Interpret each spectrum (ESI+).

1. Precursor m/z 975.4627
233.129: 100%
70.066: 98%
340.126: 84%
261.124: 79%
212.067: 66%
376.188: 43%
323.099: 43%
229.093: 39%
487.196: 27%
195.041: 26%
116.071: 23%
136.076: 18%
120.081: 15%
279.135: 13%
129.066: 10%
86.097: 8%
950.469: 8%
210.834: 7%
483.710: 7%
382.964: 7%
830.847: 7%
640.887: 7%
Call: C47H63N10O13+; most likely C47H62N10O13 as [M+H]+. No structure assigned. Estimated probability 0.86. Retention 435 s.
Annotated peaks: 70.066: C4H8N+; 86.097: C5H12N+; 116.071: C5H10NO2+; 120.081: C8H10N+; 129.066: C5H9N2O2+; 136.076: C8H10NO+; 212.067: C8H10N3O4+; 229.093: C8H13N4O4+; 233.129: C13H17N2O2+; 261.124: C14H17N2O3+; 323.099: C13H15N4O6+

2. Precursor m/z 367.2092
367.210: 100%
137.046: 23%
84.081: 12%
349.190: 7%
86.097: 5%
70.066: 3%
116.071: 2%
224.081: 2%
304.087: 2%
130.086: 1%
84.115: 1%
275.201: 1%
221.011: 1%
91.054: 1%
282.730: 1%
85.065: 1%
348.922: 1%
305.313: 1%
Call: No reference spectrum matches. Tentative formulas, best first: C16H27N6O4+ 0.37. By mass alone: 137.046 C5H5N4O+, 130.086 C6H12NO2+, 116.071 C5H10NO2+, 91.054 C7H7+, 86.097 C5H12N+, 85.065 C5H9O+, 84.081 C5H10N+, 70.066 C4H8N+. Often a marker: 86.097 (leucine or isoleucine immonium), 84.081 (lysine or pipecolate immonium); isomers are possible. Retention 436 s.

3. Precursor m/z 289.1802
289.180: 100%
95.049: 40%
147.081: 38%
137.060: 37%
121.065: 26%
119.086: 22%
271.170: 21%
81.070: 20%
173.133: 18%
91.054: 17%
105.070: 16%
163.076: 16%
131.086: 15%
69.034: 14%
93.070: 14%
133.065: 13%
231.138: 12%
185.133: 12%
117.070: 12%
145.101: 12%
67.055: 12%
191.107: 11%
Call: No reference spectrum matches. No confident formula. Mass differences fit H2O to 271.170. By mass alone: 173.133 C13H17+, 145.101 C11H13+, 131.086 C10H11+, 121.065 C8H9O+, 119.086 C9H11+, 117.070 C9H9+, 105.070 C8H9+, 95.049 C6H7O+, 93.070 C7H9+, 91.054 C7H7+, 81.070 C6H9+, 69.034 C4H5O+, 67.055 C5H7+. Often a marker: 91.054 (benzyl or tropylium); isomers are possible. Retention 439 s.

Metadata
Species: Bacteroides thetaiotaomicron
MS platform: Q Exactive
Preparation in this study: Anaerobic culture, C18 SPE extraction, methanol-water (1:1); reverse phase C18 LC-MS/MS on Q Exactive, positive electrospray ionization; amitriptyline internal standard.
Extract: C18 SPE, methanol-water (1:1)
Strain: VPI-5482
Medium: PSB
Treatment: Lettuce extract
Method: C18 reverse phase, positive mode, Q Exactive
Time: 72 h
Title: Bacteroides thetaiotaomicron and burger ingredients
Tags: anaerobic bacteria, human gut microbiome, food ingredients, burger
